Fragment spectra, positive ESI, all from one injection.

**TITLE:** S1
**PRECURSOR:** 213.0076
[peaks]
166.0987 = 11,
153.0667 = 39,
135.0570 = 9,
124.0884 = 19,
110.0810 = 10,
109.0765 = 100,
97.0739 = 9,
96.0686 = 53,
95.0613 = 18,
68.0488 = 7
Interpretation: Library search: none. No formula scored well. Eluted at 11 s.

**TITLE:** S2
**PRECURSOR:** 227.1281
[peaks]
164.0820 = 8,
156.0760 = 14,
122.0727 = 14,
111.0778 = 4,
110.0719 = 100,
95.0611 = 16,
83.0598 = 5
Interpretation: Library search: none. No formula scored well. Low-mass fragments fit 110.0719 C5H8N3+, 95.0611 C5H7N2+. Possible markers: 110.0719 (histidine immonium). Eluted at 12 s.

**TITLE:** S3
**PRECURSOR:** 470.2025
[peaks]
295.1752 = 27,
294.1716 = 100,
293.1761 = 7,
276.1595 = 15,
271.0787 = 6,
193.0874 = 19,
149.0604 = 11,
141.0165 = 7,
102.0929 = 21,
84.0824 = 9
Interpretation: Ion formula probably C22H32NO10+. (p = 0.66). Eluted at 180 s.
Peak formulas, by exact mass: 294.1716 C16H24NO4+ | 293.1761 C17H25O4+ | 276.1595 C16H22NO3+ | 193.0874 C11H13O3+ | 149.0604 C9H9O2+

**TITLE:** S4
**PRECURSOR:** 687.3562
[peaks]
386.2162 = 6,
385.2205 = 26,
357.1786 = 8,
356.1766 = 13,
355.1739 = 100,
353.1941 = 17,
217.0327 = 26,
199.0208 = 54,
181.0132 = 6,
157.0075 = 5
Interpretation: Ion formula probably C32H56NaO14+. Class: Organooxygen compounds. (p = 0.86). Eluted at 266 s.
Peak formulas, by exact mass: 385.2205 C18H34NaO7+ | 355.1739 C16H28NaO7+ | 353.1941 C17H30NaO6+ | 217.0327 C6H10NaO7+ | 181.0132 C8H5O5+

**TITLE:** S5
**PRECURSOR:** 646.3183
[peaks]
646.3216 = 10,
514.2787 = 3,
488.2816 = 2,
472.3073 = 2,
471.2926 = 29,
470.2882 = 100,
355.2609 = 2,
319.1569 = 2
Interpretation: Ion formula probably C32H49NNaO11+. Another ion of the same compound would help confirm this. (p = 0.73). Eluted at 268 s.
Peak formulas, by exact mass: 646.3216 C32H49NNaO11+ precursor | 470.2882 C26H41NNaO5+

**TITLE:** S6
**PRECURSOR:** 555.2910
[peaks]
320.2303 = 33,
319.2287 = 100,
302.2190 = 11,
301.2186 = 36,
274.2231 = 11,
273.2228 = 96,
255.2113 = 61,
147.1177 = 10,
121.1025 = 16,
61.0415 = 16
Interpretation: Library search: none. No formula scored well. Low-mass fragments fit 147.1177 C11H15+, 121.1025 C9H13+. Eluted at 297 s.

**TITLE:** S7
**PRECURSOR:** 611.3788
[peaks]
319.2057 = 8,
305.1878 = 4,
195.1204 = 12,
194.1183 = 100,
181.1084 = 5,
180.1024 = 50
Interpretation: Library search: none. No formula scored well. Eluted at 343 s.

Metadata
Organism: Homo sapiens
Mass spectrometer: maXis
Material: urine
Treatment: storage in fridge for 24 hours
Dataset: Urine Storage Study 5.16.22
Tags: Human, Urine, Metabolomics, Storage Study
